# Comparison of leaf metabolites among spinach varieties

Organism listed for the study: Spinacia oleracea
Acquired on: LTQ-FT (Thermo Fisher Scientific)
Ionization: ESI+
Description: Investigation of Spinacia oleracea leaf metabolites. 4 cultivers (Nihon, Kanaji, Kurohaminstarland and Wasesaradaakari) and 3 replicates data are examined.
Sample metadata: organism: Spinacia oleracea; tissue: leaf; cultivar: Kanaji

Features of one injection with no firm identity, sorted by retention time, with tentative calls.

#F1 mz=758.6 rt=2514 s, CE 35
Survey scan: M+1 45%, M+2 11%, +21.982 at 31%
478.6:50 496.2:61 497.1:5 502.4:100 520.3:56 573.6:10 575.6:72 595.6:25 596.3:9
Ion formula probably C42H81NO8P+. This spectrum alone may not be enough to confirm it.

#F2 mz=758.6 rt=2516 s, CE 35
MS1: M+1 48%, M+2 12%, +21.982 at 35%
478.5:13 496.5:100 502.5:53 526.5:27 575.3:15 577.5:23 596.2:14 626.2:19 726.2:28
Ion formula probably C42H81NO8P+. This spectrum alone may not be enough to confirm it.

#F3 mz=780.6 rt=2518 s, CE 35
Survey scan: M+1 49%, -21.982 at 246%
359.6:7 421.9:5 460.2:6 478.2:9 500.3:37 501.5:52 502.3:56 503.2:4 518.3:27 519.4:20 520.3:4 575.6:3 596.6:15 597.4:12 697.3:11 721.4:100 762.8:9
Ion formula probably C44H79NO8P+. This spectrum alone may not be enough to confirm it.

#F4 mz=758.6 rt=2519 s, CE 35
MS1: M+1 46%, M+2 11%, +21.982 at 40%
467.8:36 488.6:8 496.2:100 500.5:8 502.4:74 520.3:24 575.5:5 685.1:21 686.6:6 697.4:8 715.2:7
Ion formula probably C42H81NO8P+. This spectrum alone may not be enough to confirm it.

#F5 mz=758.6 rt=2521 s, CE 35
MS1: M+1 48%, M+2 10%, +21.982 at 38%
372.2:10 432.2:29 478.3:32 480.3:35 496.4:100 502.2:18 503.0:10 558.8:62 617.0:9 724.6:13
Ion formula probably C42H81NO8P+. This spectrum alone may not be enough to confirm it.

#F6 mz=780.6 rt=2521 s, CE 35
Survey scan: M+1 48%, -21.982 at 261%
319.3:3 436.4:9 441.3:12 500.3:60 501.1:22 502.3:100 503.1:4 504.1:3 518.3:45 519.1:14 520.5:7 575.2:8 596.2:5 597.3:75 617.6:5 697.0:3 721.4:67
Ion formula probably C44H79NO8P+. This spectrum alone may not be enough to confirm it.

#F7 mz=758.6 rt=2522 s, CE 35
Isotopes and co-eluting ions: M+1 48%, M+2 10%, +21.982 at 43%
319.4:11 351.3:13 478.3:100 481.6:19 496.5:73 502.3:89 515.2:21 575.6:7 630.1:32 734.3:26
Ion formula probably C42H81NO8P+. This spectrum alone may not be enough to confirm it.

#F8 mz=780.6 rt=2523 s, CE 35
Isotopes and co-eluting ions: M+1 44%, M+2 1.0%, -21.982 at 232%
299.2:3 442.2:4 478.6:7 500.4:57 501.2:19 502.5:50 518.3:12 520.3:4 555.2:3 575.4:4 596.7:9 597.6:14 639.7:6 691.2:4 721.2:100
Ion formula probably C44H79NO8P+. This spectrum alone may not be enough to confirm it.
